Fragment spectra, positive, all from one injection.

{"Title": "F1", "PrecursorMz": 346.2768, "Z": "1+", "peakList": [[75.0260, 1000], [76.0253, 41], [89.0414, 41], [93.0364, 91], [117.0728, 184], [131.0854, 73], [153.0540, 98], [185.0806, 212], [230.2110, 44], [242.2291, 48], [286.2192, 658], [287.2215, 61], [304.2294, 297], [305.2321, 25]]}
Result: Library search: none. Formula candidates: C19H40NO2S+ 0.17. Mass differences fit C3H6 to 304.2294. Low-mass fragments fit 131.0854 C10H11+. Elutes at 5.5 min.

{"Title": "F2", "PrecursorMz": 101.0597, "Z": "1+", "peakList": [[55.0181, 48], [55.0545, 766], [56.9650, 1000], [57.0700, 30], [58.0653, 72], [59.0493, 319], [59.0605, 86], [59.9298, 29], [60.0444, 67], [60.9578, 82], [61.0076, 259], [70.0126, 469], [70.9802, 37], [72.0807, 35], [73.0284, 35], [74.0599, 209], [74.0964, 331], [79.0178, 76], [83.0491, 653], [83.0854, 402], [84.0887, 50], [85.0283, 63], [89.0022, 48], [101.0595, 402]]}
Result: Ion C5H9O2+, likely [M+H]+ of C5H8O2; structure open. Elutes at 5.4 min.

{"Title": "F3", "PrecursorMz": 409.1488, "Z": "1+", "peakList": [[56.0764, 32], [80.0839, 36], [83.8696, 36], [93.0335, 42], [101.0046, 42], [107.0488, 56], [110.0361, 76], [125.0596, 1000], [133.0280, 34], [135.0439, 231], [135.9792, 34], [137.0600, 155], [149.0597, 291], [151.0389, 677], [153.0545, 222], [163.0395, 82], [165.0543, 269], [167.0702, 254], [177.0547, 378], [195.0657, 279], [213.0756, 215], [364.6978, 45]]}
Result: Ion C20H25O9+, likely [M+H]+ of C20H24O9; structure open. Elutes at 5.5 min.
Annotated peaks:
- 213.0756 C10H13O5+
- 195.0657 C10H11O4+
- 177.0547 C10H9O3+
- 167.0702 C9H11O3+
- 165.0543 C9H9O3+
- 163.0395 C9H7O3+
- 153.0545 C8H9O3+
- 151.0389 C8H7O3+
- 149.0597 C9H9O2+
- 137.0600 C8H9O2+
- 135.0439 C8H7O2+
- 125.0596 C7H9O2+
- 107.0488 C7H7O+
- 93.0335 C6H5O+
Chance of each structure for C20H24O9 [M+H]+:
- COc1cc(C(=O)C(CO)Oc2ccc(C(O)C(O)CO)cc2OC)ccc1O (in silico) 0.08
- COc1cc(C(O)C(CO)Oc2c(OC)cc(C(=O)CO)cc2OC)ccc1O 0.03
- other 0.89

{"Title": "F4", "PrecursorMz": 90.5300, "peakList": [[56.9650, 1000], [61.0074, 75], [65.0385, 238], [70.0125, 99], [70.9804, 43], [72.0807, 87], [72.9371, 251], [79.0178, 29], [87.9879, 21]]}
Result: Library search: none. No confident formula. Elutes at 5.4 min.

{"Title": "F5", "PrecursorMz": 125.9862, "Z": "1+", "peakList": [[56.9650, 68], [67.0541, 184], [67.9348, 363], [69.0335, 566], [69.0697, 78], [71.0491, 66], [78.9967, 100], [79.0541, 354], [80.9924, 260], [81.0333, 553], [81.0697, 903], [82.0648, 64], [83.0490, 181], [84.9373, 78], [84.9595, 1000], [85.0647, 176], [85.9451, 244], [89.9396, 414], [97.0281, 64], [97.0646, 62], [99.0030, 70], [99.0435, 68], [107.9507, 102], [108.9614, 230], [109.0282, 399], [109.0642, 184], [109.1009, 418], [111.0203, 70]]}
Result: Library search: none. No confident formula. Elutes at 5.4 min.

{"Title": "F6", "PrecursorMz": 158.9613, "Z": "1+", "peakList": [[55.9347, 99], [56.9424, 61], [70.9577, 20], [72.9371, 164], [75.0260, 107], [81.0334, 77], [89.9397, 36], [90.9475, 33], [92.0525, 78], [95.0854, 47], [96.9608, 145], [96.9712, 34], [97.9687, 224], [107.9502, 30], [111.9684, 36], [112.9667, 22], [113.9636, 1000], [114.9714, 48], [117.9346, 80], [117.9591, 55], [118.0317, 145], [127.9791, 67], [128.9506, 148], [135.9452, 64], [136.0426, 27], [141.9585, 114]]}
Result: Reads as inorganic or metal-containing ion. Elutes at 5.5 min.

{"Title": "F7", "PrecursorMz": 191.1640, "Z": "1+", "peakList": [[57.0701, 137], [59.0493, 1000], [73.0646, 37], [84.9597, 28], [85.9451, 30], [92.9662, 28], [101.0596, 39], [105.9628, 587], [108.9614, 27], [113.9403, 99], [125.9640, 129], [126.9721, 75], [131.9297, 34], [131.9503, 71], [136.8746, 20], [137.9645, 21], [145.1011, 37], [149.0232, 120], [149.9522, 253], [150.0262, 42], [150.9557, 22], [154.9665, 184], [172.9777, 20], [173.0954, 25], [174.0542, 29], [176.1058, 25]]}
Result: Ion C10H23O3+, likely [M+H]+ of C10H22O3; structure open. Much of the strong signal is not assigned to this ion. Elutes at 5.5 min.

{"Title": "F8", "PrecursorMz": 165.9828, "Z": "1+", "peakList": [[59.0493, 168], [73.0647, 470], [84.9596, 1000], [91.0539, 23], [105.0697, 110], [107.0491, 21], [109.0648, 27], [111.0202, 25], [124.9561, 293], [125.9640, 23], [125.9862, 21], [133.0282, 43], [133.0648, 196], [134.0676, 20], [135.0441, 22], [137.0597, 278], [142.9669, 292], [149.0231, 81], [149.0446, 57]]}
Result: Reads as inorganic or metal-containing ion. This scan alone may not settle the call. Elutes at 5.5 min.

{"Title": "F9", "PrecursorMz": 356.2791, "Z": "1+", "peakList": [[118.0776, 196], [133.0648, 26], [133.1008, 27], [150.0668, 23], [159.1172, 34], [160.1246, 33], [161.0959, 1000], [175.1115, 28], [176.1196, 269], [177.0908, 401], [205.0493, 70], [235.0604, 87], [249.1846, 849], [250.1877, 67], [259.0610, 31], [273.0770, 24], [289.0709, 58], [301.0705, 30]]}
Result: Tentatively 1,4-bis(2-tert-butylperoxypropan-2-yl)benzene, CC(C)(C)OOC(C)(C)c1ccc(C(C)(C)OOC(C)(C)C)cc1 (C20H34O4, [M+NH4]+). Elutes at 5.4 min.
Annotated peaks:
- 177.0908 C11H13O2+
- 176.1196 C12H16O+•
- 161.0959 C11H13O+
- 118.0776 C9H10+•
Chance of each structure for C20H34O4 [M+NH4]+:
- 1,4-bis(2-tert-butylperoxypropan-2-yl)benzene, CC(C)(C)OOC(C)(C)c1ccc(C(C)(C)OOC(C)(C)C)cc1 0.56
- other 0.44

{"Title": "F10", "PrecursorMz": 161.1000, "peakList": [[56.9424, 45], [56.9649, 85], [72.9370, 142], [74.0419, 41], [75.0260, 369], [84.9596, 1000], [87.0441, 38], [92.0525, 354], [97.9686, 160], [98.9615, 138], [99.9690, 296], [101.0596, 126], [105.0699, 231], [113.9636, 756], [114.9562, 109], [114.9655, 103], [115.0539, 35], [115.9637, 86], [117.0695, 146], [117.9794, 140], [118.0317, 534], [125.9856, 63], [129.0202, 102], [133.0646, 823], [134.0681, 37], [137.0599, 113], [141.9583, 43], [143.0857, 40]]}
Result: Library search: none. No confident formula. Elutes at 5.4 min.

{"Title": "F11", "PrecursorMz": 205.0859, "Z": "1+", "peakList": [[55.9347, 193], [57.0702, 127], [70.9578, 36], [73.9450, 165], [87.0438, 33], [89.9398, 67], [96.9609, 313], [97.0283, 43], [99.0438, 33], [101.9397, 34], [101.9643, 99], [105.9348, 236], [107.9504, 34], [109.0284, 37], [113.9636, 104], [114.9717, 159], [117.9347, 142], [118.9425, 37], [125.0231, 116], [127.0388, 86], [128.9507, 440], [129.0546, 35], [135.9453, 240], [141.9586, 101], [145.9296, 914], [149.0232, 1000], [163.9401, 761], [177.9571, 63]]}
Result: Tentatively Monobutyl phthalate, CCCCOC(=O)c1ccccc1C(=O)O or a related isomer (C12H14O4, [M+H-H2O]+). Much of the strong signal is not assigned to this ion. Elutes at 5.4 min.

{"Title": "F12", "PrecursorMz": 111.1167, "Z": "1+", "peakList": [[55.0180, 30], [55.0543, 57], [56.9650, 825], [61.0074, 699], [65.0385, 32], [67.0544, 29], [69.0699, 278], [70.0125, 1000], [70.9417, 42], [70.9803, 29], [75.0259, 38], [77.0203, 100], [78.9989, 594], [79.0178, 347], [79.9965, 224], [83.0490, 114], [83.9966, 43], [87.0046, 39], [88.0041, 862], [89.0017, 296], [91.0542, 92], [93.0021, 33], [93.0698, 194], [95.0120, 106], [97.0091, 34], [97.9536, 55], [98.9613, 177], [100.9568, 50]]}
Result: Best ion formula, uncertain: C8H15+. May be an in-source fragment. Much of the strong signal is not assigned to this ion. Elutes at 5.5 min.

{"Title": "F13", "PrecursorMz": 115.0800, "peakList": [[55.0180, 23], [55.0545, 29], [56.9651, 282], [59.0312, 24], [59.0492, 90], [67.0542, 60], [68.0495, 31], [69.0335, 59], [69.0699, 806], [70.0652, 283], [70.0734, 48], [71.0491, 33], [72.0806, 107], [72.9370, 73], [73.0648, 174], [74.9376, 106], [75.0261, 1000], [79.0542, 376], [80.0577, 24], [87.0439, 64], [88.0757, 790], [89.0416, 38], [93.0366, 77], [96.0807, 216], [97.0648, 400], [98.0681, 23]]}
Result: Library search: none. No confident formula. Elutes at 5.4 min.

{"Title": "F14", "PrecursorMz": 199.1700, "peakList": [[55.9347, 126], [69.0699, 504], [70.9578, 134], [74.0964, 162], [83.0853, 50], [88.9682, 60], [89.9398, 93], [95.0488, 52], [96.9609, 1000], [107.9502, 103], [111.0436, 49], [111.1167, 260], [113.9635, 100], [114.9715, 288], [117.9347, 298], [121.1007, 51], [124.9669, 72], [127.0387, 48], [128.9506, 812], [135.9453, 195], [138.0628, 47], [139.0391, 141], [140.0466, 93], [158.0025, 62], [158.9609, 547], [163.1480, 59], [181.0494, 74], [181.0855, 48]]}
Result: Ion C12H23O2+, likely [M+H]+ of C12H22O2; structure open. Much of the strong signal is not assigned to this ion. Elutes at 5.4 min.

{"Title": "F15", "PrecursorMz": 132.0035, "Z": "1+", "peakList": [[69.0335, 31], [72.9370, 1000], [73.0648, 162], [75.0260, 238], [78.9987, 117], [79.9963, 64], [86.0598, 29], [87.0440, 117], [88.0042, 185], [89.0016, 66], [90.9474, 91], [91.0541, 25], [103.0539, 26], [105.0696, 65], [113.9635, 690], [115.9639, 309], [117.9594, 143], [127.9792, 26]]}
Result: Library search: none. No confident formula. Elutes at 5.4 min.

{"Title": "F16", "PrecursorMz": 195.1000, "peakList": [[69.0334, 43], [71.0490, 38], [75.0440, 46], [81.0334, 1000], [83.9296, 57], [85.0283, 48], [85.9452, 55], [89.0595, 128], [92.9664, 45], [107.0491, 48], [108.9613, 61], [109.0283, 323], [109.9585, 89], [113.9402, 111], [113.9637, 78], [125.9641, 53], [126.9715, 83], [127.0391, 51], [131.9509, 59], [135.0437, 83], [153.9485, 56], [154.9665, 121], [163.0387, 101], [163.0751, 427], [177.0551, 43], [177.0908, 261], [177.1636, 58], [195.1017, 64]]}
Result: Ion C11H15O3+, likely [M+H]+ of C11H14O3; structure open. Elutes at 5.5 min.
Annotated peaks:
- 195.1017 C11H15O3+ precursor
- 177.0908 C11H13O2+ (loss of H2O)
- 163.0751 C10H11O2+ (loss of CH4O)
- 135.0437 C8H7O2+ (loss of C3H8O)
- 127.0391 C6H7O3+ (loss of C5H8)
- 109.0283 C6H5O2+ (loss of C5H10O)
- 107.0491 C7H7O+ (loss of C4H8O2)
- 85.0283 C4H5O2+
- 81.0334 C5H5O+
- 75.0440 C3H7O2+
- 69.0334 C4H5O+

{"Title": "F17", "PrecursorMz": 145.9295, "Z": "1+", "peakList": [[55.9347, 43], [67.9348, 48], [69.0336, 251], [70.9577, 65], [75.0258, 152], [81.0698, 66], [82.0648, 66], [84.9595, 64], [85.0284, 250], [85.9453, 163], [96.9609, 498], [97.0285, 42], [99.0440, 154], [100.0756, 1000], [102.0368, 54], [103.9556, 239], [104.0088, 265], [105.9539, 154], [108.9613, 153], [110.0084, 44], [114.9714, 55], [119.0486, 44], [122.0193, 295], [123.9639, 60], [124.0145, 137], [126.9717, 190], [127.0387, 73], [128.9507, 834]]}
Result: Probably not a sample metabolite as such: iron adduct ion, FeC2H2O4+. Elutes at 5.5 min.

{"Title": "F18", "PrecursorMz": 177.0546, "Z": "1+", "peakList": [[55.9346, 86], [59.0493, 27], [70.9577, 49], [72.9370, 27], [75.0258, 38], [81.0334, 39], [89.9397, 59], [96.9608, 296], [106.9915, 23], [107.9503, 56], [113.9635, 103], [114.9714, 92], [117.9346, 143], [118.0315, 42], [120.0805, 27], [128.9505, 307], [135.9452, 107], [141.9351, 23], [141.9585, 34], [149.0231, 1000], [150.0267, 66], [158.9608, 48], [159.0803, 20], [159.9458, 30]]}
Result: [M+H-H2O]+ of C10H10O4; probably Monoethyl phthalate, CCOC(=O)c1ccccc1C(=O)O or a near isomer. Elutes at 5.4 min.
Annotated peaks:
- 149.0231 C8H5O3+ (loss of C2H4)
Chance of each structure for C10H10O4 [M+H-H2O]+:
- Monoethyl phthalate, CCOC(=O)c1ccccc1C(=O)O 0.26
- other 0.74

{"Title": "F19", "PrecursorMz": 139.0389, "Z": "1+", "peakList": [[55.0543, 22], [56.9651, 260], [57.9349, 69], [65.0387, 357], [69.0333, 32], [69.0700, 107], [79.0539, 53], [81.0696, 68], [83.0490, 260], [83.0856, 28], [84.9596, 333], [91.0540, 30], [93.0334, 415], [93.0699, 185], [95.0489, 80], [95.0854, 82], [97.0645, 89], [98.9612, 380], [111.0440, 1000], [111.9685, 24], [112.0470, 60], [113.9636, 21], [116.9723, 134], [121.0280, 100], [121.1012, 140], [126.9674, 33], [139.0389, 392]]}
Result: Tentatively 3,4-Dihydroxybenzaldehyde, O=Cc1ccc(O)c(O)c1 (C7H6O3, [M+H]+). Elutes at 5.4 min.
Annotated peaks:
- 139.0389 C7H7O3+ precursor
- 121.0280 C7H5O2+ (loss of H2O)
- 111.0440 C6H7O2+ (loss of CO)
- 95.0489 C6H7O+ (loss of CO2)
- 93.0334 C6H5O+ (loss of CH2O2)
- 83.0490 C5H7O+ (loss of C2O2)
- 65.0387 C5H5+ (loss of C2H2O3)
Chance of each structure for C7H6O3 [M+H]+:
- 3,4-Dihydroxybenzaldehyde, O=Cc1ccc(O)c(O)c1 0.59
- 2,3-Dihydroxybenzaldehyde, O=Cc1cccc(O)c1O 0.06
- 2,5-Dihydroxybenzaldehyde, O=Cc1cc(O)ccc1O 0.04
- other 0.31

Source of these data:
Organisms in the study include: Bacteria, Fungi
MS platform: Q Exactive Plus
This injection: extract: 50% methanol soak; material: wood shavings extract; method: reverse phase LC-MS/MS, Q Exactive Plus
Study: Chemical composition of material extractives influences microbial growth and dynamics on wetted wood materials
Keywords: metabolomics, built environment, wood
